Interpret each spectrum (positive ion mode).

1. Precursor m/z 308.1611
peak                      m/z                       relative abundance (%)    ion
1                         308.162                   100                       C18H23NNaO2+ precursor
2                         187.111                   36                        C13H15O+
3                         172.088                   14                        C12H12O+•
4                         105.070                   5                         C8H9+
5                         105.034                   85                        C7H5O+
Annotation?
Likely formula C18H23NO2 ([M+Na]+, ion C18H23NNaO2+). This ion alone may not settle the call. RT = 3.0 min

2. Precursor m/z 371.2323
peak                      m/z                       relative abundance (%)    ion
1                         326.174                   17                        C20H24NO3+
2                         308.164                   18                        C20H22NO2+
3                         205.122                   3
4                         203.034                   3
5                         187.111                   32                        C13H15O+
6                         172.088                   6
7                         121.065                   19                        C8H9O+
8                         105.034                   100                       C7H5O+
Best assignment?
Tentative composition C22H31N2O3+. RT = 3.0 min

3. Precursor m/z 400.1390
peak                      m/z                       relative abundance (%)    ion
1                         383.112                   100                       C21H19O7+
2                         215.034                   12                        C12H7O4+
3                         203.034                   24                        C11H7O4+
4                         201.018                   27
5                         187.039                   6                         C11H7O3+
6                         181.086                   8                         C10H13O3+
7                         163.075                   6                         C10H11O2+
8                         141.055                   13                        C7H9O3+
9                         137.060                   7                         C8H9O2+
10                        135.080                   11                        C9H11O+
11                        111.044                   10                        C6H7O2+
12                        107.086                   6                         C8H11+
13                        97.029                    50                        C5H5O2+
14                        95.050                    15                        C6H7O+
What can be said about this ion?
[M+NH4]+ of C21H18O7; a weak lead is CC1=CC(CC2(C)OC2COc2c3ccoc3cc3oc(=O)ccc23)OC1=O or something close to it. Likely class: Coumarins and derivatives. RT = 3.1 min.
Candidates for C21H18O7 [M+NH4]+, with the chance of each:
- CC1=CC(CC2(C)OC2COc2c3ccoc3cc3oc(=O)ccc23)OC1=O (0.13)
- CC1=CC(CC2(C)OC2COc2c3occc3cc3ccc(=O)oc23)OC1=O (0.10)
- not listed (0.77)

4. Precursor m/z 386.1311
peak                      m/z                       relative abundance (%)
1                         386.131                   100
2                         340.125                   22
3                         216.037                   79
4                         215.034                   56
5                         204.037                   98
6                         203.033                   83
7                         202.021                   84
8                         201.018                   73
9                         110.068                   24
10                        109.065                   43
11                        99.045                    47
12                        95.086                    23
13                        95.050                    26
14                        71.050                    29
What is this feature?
Likely formula C21H20O7 ([M+H]+, ion C21H21O7+). The selected precursor is its M+1 isotope peak. RT = 3.2 min

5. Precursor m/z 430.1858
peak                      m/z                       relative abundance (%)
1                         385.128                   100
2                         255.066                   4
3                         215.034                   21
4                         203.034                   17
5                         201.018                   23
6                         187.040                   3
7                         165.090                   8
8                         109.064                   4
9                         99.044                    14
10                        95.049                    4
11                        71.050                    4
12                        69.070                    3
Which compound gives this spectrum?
Formula candidates: C23H28NO7+ (84% of fragment height). Top candidate: [M+H]+ of C23H27NO7. Assuming C23H28NO7+: fragment formulas: 385.128 C21H21O7+, 215.034 C12H7O4+, 203.034 C11H7O4+, 109.064 C7H9O+, 99.044 C5H7O2+, 95.049 C6H7O+, 71.050 C4H7O+. Precursor loses C2H7N to 385.128. RT = 3.2 min

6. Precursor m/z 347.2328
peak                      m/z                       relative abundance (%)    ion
1                         302.175                   30                        C18H24NO3+
2                         268.169                   97                        C18H22NO+
3                         260.138                   20
4                         207.099                   25
5                         190.122                   11                        C12H16NO+
6                         148.075                   17                        C9H10NO+
7                         147.080                   28                        C10H11O+
8                         131.047                   17
9                         121.101                   66                        C9H13+
10                        119.086                   17                        C9H11+
11                        105.070                   100                       C8H9+
12                        93.070                    32                        C7H9+
13                        91.055                    13                        C7H7+
14                        79.055                    37                        C6H7+
What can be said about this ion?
Tentative composition C20H31N2O3+. RT = 3.2 min

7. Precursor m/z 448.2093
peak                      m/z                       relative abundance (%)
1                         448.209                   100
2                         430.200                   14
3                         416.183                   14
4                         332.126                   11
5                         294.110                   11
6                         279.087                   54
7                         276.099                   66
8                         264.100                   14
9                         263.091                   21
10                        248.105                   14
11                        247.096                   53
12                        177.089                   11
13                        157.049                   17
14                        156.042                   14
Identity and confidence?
Formula candidates: C25H31NNaO5+ (96% of fragment height). Precursor loses H2O to 430.200, CH4O to 416.183. RT = 3.2 min

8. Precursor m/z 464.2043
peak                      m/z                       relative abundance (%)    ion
1                         464.203                   91                        C25H31NNaO6+ precursor
2                         432.179                   27                        C24H27NNaO5+
3                         430.199                   100
4                         294.109                   64
5                         279.086                   53
6                         278.115                   13                        C16H17NNaO2+
7                         276.100                   42                        C16H15NNaO2+
8                         264.099                   16                        C15H15NNaO2+
9                         247.096                   51                        C14H15O4+
10                        193.083                   64                        C9H14NaO3+
11                        161.057                   64                        C8H10NaO2+
12                        157.049                   15                        C7H9O4+
13                        156.041                   13                        C8H7NNaO+
14                        140.068                   38                        C5H11NNaO2+
Identity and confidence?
Tentative composition C25H31NNaO6+. This ion alone may not settle the call. RT = 3.3 min

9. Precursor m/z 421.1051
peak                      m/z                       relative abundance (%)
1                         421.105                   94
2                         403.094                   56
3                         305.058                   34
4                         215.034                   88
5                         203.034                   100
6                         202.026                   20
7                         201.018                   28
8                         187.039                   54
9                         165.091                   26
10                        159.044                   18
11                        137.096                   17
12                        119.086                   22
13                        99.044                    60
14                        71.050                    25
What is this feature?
Formula candidates: C20H22O8P+ (100% of fragment height); C21H22ClO7+ (100% of fragment height); C22H17N2O7+ (100% of fragment height). Top candidate: [M+H]+ of C20H21O8P. Assuming C20H22O8P+: main product ions: 403.094 C20H20O7P+, 305.058 C15H14O5P+, 215.034 C12H7O4+, 203.034 C11H7O4+, 187.039 C11H7O3+, 165.091 C10H13O2+, 159.044 C10H7O2+, 137.096 C9H13O+, 119.086 C9H11+, 99.044 C5H7O2+, 71.050 C4H7O+. Precursor loses H2O to 403.094. RT = 3.3 min

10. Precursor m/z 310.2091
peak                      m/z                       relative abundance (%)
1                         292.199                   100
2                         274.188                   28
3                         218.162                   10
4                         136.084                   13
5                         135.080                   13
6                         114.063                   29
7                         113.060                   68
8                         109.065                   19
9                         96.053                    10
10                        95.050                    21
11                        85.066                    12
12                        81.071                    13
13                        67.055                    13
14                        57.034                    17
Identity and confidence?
Tentative composition C18H29O4+. The selected precursor is its M+1 isotope peak. RT = 3.3 min

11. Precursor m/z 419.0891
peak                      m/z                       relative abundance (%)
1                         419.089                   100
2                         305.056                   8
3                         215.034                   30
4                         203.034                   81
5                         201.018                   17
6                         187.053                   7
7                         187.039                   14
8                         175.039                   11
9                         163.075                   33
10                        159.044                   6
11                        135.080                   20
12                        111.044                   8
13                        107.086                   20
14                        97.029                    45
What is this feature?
Formula candidates: C20H20O8P+ (100% of fragment height); C21H20ClO7+ (100% of fragment height); C22H15N2O7+ (93% of fragment height). Top candidate: [M+H]+ of C20H19O8P. Assuming C20H20O8P+: assigned ions: 305.056 C15H14O5P+, 215.034 C12H7O4+, 203.034 C11H7O4+, 187.053 C8H12O3P+, 187.039 C11H7O3+, 175.039 C10H7O3+, 163.075 C10H11O2+, 159.044 C10H7O2+, 135.080 C9H11O+, 111.044 C6H7O2+, 107.086 C8H11+, 97.029 C5H5O2+. RT = 3.4 min

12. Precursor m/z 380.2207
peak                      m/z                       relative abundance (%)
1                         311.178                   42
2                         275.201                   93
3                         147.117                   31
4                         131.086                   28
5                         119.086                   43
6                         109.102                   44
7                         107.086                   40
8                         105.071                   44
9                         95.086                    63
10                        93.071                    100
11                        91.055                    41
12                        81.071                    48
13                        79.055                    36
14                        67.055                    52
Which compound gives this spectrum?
Formula candidates: C24H30NO3+ (95% of fragment height). Fragments with one fitting formula: 147.117 C11H15+, 131.086 C10H11+, 119.086 C9H11+, 109.102 C8H13+, 107.086 C8H11+, 105.071 C8H9+, 95.086 C7H11+, 93.071 C7H9+, 91.055 C7H7+, 81.071 C6H9+, 79.055 C6H7+, 67.055 C5H7+. RT = 3.4 min

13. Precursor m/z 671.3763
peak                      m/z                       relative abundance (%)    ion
1                         347.183                   100                       C18H28NaO5+
2                         301.141                   60                        C16H22NaO4+
3                         187.073                   12                        C10H12NaO2+
Annotation?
Tentative composition C36H56NaO10+. RT = 3.5 min

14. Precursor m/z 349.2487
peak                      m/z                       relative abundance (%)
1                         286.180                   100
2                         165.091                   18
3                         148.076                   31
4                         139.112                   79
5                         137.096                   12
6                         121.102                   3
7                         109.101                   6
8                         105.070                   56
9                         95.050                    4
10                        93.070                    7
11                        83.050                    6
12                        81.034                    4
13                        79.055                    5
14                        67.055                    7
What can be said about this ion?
Formula candidates: C20H33N2O3+ (98% of fragment height). Top candidate: [M+H]+ of C20H32N2O3. Assuming C20H33N2O3+: fragment formulas: 286.180 C18H24NO2+, 165.091 C10H13O2+, 148.076 C9H10NO+, 139.112 C9H15O+, 137.096 C9H13O+, 109.101 C8H13+, 105.070 C8H9+, 95.050 C6H7O+, 93.070 C7H9+, 83.050 C5H7O+, 81.034 C5H5O+, 79.055 C6H7+, 67.055 C5H7+. RT = 3.6 min

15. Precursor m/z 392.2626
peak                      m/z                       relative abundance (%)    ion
1                         167.105                   58
2                         139.111                   48                        C9H15O+
3                         121.101                   67                        C9H13+
4                         119.085                   41                        C9H11+
5                         109.101                   43                        C8H13+
6                         95.085                    100                       C7H11+
7                         93.070                    81                        C7H9+
8                         91.054                    51                        C7H7+
9                         83.086                    44                        C6H11+
10                        81.070                    62                        C6H9+
11                        79.055                    59                        C6H7+
12                        67.055                    83                        C5H7+
13                        57.034                    87                        C3H5O+
14                        55.055                    64                        C4H7+
Annotation?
Tentative composition C19H38NO7+. This ion alone may not settle the call. RT = 3.7 min

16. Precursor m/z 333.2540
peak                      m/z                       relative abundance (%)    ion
1                         288.196                   100                       C18H26NO2+
2                         151.112                   45                        C10H15O+
3                         133.101                   4                         C10H13+
4                         121.065                   63                        C8H9O+
5                         105.070                   3
6                         95.050                    13                        C6H7O+
7                         93.070                    6                         C7H9+
8                         83.050                    4
9                         81.071                    7                         C6H9+
10                        81.034                    19                        C5H5O+
11                        79.055                    3
12                        69.071                    10                        C5H9+
13                        67.055                    6                         C5H7+
Identity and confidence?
Tentative composition C20H33N2O2+. RT = 3.7 min

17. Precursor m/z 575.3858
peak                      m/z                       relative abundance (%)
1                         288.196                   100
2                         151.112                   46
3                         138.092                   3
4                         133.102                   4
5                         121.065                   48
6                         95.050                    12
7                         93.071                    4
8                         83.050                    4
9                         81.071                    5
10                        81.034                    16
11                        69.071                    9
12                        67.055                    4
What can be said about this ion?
The ion at 288.196 would be the monomer if this is a proton-bound dimer. Formula candidates: C36H51N2O4+ (100% of fragment height). Fragments with one fitting formula: 121.065 C8H9O+, 95.050 C6H7O+, 81.071 C6H9+, 81.034 C5H5O+, 69.071 C5H9+. RT = 3.8 min

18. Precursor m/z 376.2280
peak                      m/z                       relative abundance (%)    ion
1                         376.227                   15                        C25H30NO2+ precursor
2                         320.165                   31                        C21H22NO2+
3                         294.149                   51                        C19H20NO2+
4                         255.175                   27                        C18H23O+
5                         199.112                   51                        C14H15O+
6                         173.096                   44                        C12H13O+
7                         135.117                   7                         C10H15+
8                         107.086                   4
9                         105.034                   100                       C7H5O+
10                        93.071                    6                         C7H9+
Annotation?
Tentative composition C25H30NO2+. RT = 3.8 min

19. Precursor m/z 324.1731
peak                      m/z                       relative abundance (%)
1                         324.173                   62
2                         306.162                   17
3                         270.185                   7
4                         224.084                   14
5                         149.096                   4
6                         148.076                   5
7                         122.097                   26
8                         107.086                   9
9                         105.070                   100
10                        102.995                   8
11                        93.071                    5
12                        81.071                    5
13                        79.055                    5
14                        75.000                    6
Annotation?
Formula candidates: C18H27ClNO2+ (100% of fragment height). Precursor loses H2O to 306.162. Fragments with one fitting formula: 122.097 C8H12N+, 107.086 C8H11+, 105.070 C8H9+, 93.071 C7H9+, 81.071 C6H9+. RT = 3.8 min

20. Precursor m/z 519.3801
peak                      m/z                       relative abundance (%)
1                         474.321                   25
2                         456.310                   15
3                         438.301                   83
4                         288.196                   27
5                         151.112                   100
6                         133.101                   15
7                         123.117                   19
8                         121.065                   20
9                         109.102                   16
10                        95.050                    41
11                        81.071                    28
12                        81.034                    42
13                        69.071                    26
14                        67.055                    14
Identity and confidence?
Formula candidates: C30H51N2O5+ (100% of fragment height). Precursor loses C2H7N to 474.321. Fragments with one fitting formula: 133.101 C10H13+, 123.117 C9H15+, 121.065 C8H9O+, 109.102 C8H13+, 95.050 C6H7O+, 81.071 C6H9+, 81.034 C5H5O+, 69.071 C5H9+, 67.055 C5H7+. RT = 3.8 min

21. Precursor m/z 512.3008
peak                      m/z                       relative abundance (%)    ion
1                         512.300                   84                        C28H43NNaO6+ precursor
2                         495.297                   7
3                         494.289                   13                        C28H41NNaO5+
4                         436.247                   15
5                         392.221                   9
6                         340.190                   15
7                         323.187                   20                        C18H27O5+
8                         322.179                   17                        C19H25NNaO2+
9                         310.179                   7                         C18H25NNaO2+
10                        280.132                   9                         C16H19NNaO2+
11                        215.092                   7                         C10H15O5+
12                        201.077                   9                         C9H13O5+
13                        195.100                   100                       C9H16NaO3+
14                        158.071                   8
Best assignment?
[M+Na]+ of C28H43NO6; a weak lead is Borrelidin, CC1CC(C)CC(C)C(O)C(C#N)=CC=CCC(C2CCCC2C(=O)O)OC(=O)CC(O)C(C)C1 or something close to it. This scan alone may not settle the call. RT = 3.9 min.
Candidates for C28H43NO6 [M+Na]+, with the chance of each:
- Borrelidin, CC1CC(C)CC(C)C(O)C(C#N)=CC=CCC(C2CCCC2C(=O)O)OC(=O)CC(O)C(C)C1 (0.27)
- not listed (0.73)

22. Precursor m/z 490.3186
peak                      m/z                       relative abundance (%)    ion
1                         288.197                   27                        C18H26NO2+
2                         215.144                   19                        C15H19O+
3                         151.112                   100                       C10H15O+
4                         135.081                   44                        C9H11O+
5                         121.065                   41                        C8H9O+
6                         105.071                   21                        C8H9+
7                         95.086                    19                        C7H11+
8                         95.050                    45                        C6H7O+
9                         93.071                    24                        C7H9+
10                        81.071                    39                        C6H9+
11                        81.034                    83                        C5H5O+
12                        79.055                    24                        C6H7+
13                        69.071                    35                        C5H9+
14                        67.055                    41                        C5H7+
Identity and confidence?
Tentative composition C28H44NO6+. This ion alone may not settle the call. RT = 3.9 min

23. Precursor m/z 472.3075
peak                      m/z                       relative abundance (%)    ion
1                         454.296                   79                        C28H40NO4+
2                         436.285                   33                        C28H38NO3+
3                         151.112                   100                       C10H15O+
4                         149.096                   13                        C10H13O+
5                         133.102                   15                        C10H13+
6                         105.071                   10                        C8H9+
7                         95.050                    46                        C6H7O+
8                         93.071                    13                        C7H9+
9                         83.050                    17                        C5H7O+
10                        81.071                    24                        C6H9+
11                        81.034                    78                        C5H5O+
12                        79.055                    14                        C6H7+
13                        69.071                    34                        C5H9+
14                        67.055                    20                        C5H7+
What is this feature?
Composition C28H42NO5+; not identified further. This scan alone may not settle the call. RT = 3.9 min

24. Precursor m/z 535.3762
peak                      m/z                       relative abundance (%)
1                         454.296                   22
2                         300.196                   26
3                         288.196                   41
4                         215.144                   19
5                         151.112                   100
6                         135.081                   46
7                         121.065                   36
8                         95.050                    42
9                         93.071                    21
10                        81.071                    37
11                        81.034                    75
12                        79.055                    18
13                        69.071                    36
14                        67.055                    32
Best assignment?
Formula candidates: C30H51N2O6+ (100% of fragment height). Fragments with one fitting formula: 121.065 C8H9O+, 95.050 C6H7O+, 93.071 C7H9+, 81.071 C6H9+, 81.034 C5H5O+, 79.055 C6H7+, 69.071 C5H9+, 67.055 C5H7+. RT = 3.9 min

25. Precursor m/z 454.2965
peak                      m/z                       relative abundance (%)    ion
1                         454.296                   100                       C28H40NO4+ precursor
2                         436.284                   16                        C28H38NO3+
3                         304.191                   11                        C18H26NO3+
4                         151.112                   61                        C10H15O+
5                         133.102                   9                         C10H13+
6                         105.070                   9                         C8H9+
7                         95.050                    34                        C6H7O+
8                         93.071                    13                        C7H9+
9                         83.050                    14                        C5H7O+
10                        81.071                    19                        C6H9+
11                        81.034                    61                        C5H5O+
12                        79.055                    9                         C6H7+
13                        69.071                    31                        C5H9+
14                        67.055                    17                        C5H7+
Best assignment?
Tentative composition C28H40NO4+. RT = 3.9 min

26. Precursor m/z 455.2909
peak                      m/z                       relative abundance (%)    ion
1                         294.149                   42                        C19H20NO2+
2                         242.117                   32                        C15H16NO2+
3                         213.127                   16                        C15H17O+
4                         173.096                   23                        C12H13O+
5                         135.117                   42                        C10H15+
6                         121.065                   23                        C8H9O+
7                         107.086                   32                        C8H11+
8                         105.034                   100                       C7H5O+
9                         95.086                    15                        C7H11+
10                        95.050                    9                         C6H7O+
11                        93.070                    64                        C7H9+
12                        91.055                    11                        C7H7+
13                        81.070                    8                         C6H9+
14                        81.034                    9                         C5H5O+
What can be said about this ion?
Likely formula C27H35NO4 ([M+NH4]+, ion C27H39N2O4+). RT = 4.0 min

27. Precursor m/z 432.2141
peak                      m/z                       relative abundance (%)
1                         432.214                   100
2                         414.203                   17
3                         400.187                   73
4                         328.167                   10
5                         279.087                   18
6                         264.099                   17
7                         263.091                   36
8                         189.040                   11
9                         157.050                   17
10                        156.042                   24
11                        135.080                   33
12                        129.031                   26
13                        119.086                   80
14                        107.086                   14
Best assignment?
Formula candidates: C20H35NO7P+ (97% of fragment height); C25H31NNaO4+ (95% of fragment height). Top candidate: [M+H]+ of C20H34NO7P. Assuming C20H35NO7P+: main product ions: 414.203 C20H33NO6P+, 400.187 C19H31NO6P+, 328.167 C16H27NO4P+, 264.099 C10H19NO5P+, 157.050 C7H9O4+, 156.042 C3H11NO4P+, 135.080 C9H11O+, 129.031 C2H10O4P+, 119.086 C9H11+, 107.086 C8H11+. Precursor loses H2O to 414.203, CH4O to 400.187. RT = 4.0 min

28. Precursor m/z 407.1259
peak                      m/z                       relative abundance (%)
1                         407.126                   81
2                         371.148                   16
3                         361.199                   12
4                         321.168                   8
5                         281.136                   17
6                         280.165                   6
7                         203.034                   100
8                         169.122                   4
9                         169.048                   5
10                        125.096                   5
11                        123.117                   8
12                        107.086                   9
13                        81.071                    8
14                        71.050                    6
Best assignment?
Precursor loses HCl to 371.148. Fragments with one fitting formula: 123.117 C9H15+, 107.086 C8H11+, 81.071 C6H9+, 71.050 C4H7O+. RT = 4.0 min

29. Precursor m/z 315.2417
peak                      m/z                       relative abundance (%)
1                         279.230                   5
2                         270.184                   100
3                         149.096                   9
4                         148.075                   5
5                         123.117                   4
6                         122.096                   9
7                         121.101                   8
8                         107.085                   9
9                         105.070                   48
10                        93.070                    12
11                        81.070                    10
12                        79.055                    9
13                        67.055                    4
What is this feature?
Formula candidates: C20H31N2O+ (92% of fragment height). Precursor loses C2H7N to 270.184. Fragments with one fitting formula: 122.096 C8H12N+, 121.101 C9H13+, 107.085 C8H11+, 105.070 C8H9+, 93.070 C7H9+, 81.070 C6H9+, 79.055 C6H7+. RT = 4.1 min

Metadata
Organism: Limonia acidissima
Mass spectrometer: Q Exactive
Material: leaves
Method: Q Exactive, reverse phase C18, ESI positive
Extract: ethyl acetate (100%)
Data set: sdiv ecometabolomics toydataset
MassIVE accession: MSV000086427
